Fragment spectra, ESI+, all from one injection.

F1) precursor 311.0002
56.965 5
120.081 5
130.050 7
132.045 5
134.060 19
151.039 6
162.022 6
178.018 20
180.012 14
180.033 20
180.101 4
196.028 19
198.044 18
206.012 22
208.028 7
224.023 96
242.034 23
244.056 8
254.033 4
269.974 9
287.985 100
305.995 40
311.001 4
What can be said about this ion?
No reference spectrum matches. No confident formula. Retention 78 s.

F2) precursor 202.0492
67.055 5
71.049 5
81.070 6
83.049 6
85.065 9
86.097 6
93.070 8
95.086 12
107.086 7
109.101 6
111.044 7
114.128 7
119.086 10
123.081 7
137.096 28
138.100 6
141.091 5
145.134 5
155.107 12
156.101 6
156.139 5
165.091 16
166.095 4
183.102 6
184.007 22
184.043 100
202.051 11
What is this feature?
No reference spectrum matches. No confident formula. Low-mass fragments fit 123.081 C8H11O+, 111.044 C6H7O2+, 93.070 C7H9+, 83.049 C5H7O+, 71.049 C4H7O+. Retention 78 s.

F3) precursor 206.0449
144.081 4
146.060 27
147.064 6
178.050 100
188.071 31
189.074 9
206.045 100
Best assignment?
Likely xanthurenic acid, O=C(O)c1cc(O)c2cccc(O)c2n1 (C10H7NO4, [M+H]+). Retention 79 s.
Fragment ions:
- m/z 178.050 C9H8NO3+
- m/z 206.045 precursor
Structure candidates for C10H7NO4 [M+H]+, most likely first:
- xanthurenic acid, O=C(O)c1cc(O)c2cccc(O)c2n1 0.75
- not listed 0.25

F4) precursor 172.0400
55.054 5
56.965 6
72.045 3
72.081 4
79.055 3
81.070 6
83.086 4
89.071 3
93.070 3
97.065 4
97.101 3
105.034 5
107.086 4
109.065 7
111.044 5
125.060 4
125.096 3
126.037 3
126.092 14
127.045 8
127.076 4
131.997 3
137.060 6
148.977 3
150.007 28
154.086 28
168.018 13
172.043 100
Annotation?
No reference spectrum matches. No confident formula. Low-mass fragments fit 109.065 C7H9O+, 97.065 C6H9O+, 93.070 C7H9+. Retention 80 s.

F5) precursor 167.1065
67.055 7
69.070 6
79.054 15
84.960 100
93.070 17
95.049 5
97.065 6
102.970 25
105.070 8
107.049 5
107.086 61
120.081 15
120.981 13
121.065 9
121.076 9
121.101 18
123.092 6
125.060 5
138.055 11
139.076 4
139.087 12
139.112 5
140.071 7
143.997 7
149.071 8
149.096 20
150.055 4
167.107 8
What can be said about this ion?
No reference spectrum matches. No confident formula. Precursor loses H2O to 149.096, CH2O2 to 121.101, C2H4O2 to 107.086. Low-mass fragments fit 149.096 C10H13O+, 139.112 C9H15O+, 139.087 C7H11N2O+, 125.060 C7H9O2+, 123.092 C7H11N2+, 121.101 C9H13+, 121.076 C7H9N2+, 121.065 C8H9O+, 120.081 C8H10N+, 107.086 C8H11+, 107.049 C7H7O+, 105.070 C8H9+, 97.065 C6H9O+, 93.070 C7H9+, 79.054 C6H7+, 69.070 C5H9+, 67.055 C5H7+. Retention 80 s.

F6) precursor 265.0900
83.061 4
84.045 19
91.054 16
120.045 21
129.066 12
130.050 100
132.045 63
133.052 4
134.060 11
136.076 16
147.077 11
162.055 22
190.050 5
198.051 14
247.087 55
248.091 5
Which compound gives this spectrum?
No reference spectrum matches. No confident formula. Low-mass fragments fit 147.077 C5H11N2O3+, 130.050 C5H8NO3+, 129.066 C5H9N2O2+, 91.054 C7H7+, 84.045 C4H6NO+. Retention 80 s.

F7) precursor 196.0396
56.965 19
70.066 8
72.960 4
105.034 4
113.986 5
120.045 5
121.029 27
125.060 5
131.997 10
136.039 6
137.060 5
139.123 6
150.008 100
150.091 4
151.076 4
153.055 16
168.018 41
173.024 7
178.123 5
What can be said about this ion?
Probably not a sample metabolite as such: calcium adduct ion, CaC6H10N3O2+. Retention 81 s.

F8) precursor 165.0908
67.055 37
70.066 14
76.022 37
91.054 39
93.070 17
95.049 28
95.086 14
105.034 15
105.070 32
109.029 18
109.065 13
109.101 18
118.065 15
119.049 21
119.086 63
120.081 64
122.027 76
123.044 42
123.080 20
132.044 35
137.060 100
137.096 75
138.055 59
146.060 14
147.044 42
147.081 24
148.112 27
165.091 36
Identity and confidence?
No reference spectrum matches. No confident formula. Precursor loses CO to 137.096, C2H4 to 137.060, C3H6 to 123.044, CH2O2 to 119.086. Low-mass fragments fit 137.096 C9H13O+, 123.044 C7H7O2+, 120.081 C8H10N+, 119.086 C9H11+, 118.065 C8H8N+, 109.101 C8H13+, 109.065 C7H9O+, 109.029 C6H5O2+, 105.070 C8H9+, 95.086 C7H11+, 95.049 C6H7O+, 93.070 C7H9+, 91.054 C7H7+, 70.066 C4H8N+, 67.055 C5H7+. Retention 81 s.

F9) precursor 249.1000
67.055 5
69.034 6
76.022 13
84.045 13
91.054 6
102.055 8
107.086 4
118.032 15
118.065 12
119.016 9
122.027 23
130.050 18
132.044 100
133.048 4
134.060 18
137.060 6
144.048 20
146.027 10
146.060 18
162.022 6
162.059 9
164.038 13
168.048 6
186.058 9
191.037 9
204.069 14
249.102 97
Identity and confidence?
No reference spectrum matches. No confident formula. Low-mass fragments fit 130.050 C5H8NO3+, 118.065 C8H8N+, 102.055 C4H8NO2+, 91.054 C7H7+, 84.045 C4H6NO+, 69.034 C4H5O+. Retention 81 s.

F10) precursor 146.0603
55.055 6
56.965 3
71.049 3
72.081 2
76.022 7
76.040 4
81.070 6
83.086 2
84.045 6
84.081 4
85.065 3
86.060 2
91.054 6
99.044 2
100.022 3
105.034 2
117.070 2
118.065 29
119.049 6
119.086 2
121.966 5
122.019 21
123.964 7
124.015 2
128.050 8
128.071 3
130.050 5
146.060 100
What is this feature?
The ion is C9H8NO+. May be an in-source fragment. Retention 82 s.

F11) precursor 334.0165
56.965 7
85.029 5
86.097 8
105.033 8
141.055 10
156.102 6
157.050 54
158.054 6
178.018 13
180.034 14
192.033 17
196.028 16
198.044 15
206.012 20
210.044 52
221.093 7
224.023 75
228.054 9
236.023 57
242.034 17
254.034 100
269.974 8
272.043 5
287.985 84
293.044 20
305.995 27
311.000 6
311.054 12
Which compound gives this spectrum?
Probably not a sample metabolite as such: calcium adduct ion, CaC12H12N3O4S+. Retention 82 s.

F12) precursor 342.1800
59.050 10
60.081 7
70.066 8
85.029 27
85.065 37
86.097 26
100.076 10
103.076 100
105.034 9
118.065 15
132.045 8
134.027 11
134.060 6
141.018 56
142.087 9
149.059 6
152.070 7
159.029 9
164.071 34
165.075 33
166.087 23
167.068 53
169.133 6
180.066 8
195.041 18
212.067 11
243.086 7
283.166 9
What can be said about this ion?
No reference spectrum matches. No confident formula. Low-mass fragments fit 166.087 C9H12NO2+, 142.087 C7H12NO2+, 118.065 C8H8N+, 103.076 C5H11O2+, 100.076 C5H10NO+, 86.097 C5H12N+, 85.065 C5H9O+, 85.029 C4H5O2+, 70.066 C4H8N+, 60.081 C3H10N+, 59.050 C3H7O+. Retention 82 s.

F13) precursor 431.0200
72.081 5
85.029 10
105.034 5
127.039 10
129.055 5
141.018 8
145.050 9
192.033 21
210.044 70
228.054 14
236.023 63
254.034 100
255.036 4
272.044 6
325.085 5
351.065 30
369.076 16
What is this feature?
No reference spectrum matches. Ranked ion formulas (unconfirmed): C15H15N2O9S2+, score 0.13. Low-mass fragments fit 127.039 C6H7O3+, 85.029 C4H5O2+. Retention 82 s.

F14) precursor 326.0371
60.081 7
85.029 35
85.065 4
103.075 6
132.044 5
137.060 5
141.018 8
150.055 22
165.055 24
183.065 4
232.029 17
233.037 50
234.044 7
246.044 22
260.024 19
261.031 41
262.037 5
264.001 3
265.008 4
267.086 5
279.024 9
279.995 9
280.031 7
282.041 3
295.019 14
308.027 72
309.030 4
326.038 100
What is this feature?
Likely Urothion, CSc1c(C(O)CO)sc2nc3nc(N)[nH]c(=O)c3nc12 (C11H11N5O3S2, [M+H]+). Retention 83 s.
Fragment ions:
- m/z 85.029 C4H5O2+
- m/z 85.065 C5H9O+
- m/z 132.044 C8H6NO+
- m/z 137.060 C8H9O2+
- m/z 141.018 C4H3N3O3+•
- m/z 150.055 C8H8NO2+
- m/z 232.029 C9H6N5OS+
- m/z 233.037 C9H7N5OS+•
- m/z 234.044 C9H8N5OS+
- m/z 246.044 C10H8N5OS+
- m/z 260.024 C10H6N5O2S+
- m/z 261.031 C10H7N5O2S+•
- m/z 264.001 C9H6N5OS2+ from *c1sc2nc3nc(N)[nH]c(=O)c3nc2c1SC
- m/z 279.024 C10H9N5OS2+•
- m/z 279.995 C9H6N5O2S2+
- m/z 295.019 C10H9N5O2S2+•
- m/z 308.027 C11H10N5O2S2+
- m/z 326.038 precursor
Structure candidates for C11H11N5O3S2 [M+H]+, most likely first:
- Urothion, CSc1c(C(O)CO)sc2nc3nc(N)[nH]c(=O)c3nc12 0.76
- not listed 0.24

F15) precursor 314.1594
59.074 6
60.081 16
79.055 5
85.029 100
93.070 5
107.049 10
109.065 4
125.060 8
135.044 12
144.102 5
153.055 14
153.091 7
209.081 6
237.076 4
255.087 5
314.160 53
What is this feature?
Ion C15H24NO6+, likely [M+H]+ of C15H23NO6; structure open. Retention 86 s.
Fragment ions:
- m/z 60.081 C3H10N+
- m/z 79.055 C6H7+
- m/z 85.029 C4H5O2+
- m/z 93.070 C7H9+
- m/z 107.049 C7H7O+
- m/z 109.065 C7H9O+
- m/z 125.060 C7H9O2+
- m/z 135.044 C8H7O2+
- m/z 144.102 C7H14NO2+
- m/z 153.055 C8H9O3+
- m/z 153.091 C9H13O2+
- m/z 209.081 C11H13O4+
- m/z 237.076 C12H13O5+
- m/z 255.087 C12H15O6+
- m/z 314.160 precursor

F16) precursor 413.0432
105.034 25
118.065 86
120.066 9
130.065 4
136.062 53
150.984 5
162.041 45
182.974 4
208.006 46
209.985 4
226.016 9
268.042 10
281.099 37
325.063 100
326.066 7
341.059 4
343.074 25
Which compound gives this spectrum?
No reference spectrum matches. No confident formula. Low-mass fragments fit 162.041 C6H4N5O+, 136.062 C5H6N5+, 120.066 C4H10NO3+, 118.065 C8H8N+. Retention 86 s.

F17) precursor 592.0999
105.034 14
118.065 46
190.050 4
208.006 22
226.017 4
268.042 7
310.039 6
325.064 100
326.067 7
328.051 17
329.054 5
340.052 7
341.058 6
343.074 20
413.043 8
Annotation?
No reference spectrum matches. Ranked ion formulas (unconfirmed): C22H26NO16S+, score 0.24. Low-mass fragments fit 118.065 C8H8N+. Retention 87 s.

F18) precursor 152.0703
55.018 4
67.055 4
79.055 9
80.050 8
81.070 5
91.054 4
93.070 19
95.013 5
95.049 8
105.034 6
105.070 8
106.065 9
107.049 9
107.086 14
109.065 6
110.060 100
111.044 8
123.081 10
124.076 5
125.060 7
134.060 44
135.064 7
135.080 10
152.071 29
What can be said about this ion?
Ion C8H10NO2+, likely [M+H]+ of C8H9NO2; structure open. Retention 87 s.
Fragment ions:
- m/z 55.018 C3H3O+
- m/z 67.055 C5H7+
- m/z 79.055 C6H7+
- m/z 80.050 C5H6N+
- m/z 81.070 C6H9+
- m/z 91.054 C7H7+
- m/z 93.070 C7H9+
- m/z 95.013 C5H3O2+
- m/z 95.049 C6H7O+
- m/z 105.034 C7H5O+
- m/z 106.065 C7H8N+
- m/z 107.049 C7H7O+
- m/z 109.065 C7H9O+
- m/z 110.060 C6H8NO+
- m/z 111.044 C6H7O2+
- m/z 124.076 C7H10NO+
- m/z 125.060 C7H9O2+
- m/z 134.060 C8H8NO+
- m/z 152.071 precursor
Structure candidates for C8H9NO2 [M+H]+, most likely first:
- Acetaminophen, CC(=O)Nc1ccc(O)cc1 0.20
- 2-methyl-3H-1,3-benzoxazol-2-ol, CC1(O)Nc2ccccc2O1 0.03
- not listed 0.77

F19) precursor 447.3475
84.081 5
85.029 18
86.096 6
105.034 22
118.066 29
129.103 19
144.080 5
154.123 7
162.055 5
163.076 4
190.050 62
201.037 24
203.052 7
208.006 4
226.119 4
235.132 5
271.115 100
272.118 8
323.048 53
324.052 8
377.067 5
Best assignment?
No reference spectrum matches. No confident formula. Low-mass fragments fit 154.123 C9H16NO+, 129.103 C6H13N2O+, 118.066 C8H8N+, 86.096 C5H12N+, 85.029 C4H5O2+. Retention 88 s.

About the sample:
Organism: Homo sapiens
Instrument: Q Exactive
Study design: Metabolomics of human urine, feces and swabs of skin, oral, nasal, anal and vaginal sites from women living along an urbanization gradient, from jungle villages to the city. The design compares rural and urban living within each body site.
Method: C18 positive ESI, Q Exactive
Material: urine
Extract: methanol
Clinical group: healthy
Title: Amerindians UrbanizationGradient
Repository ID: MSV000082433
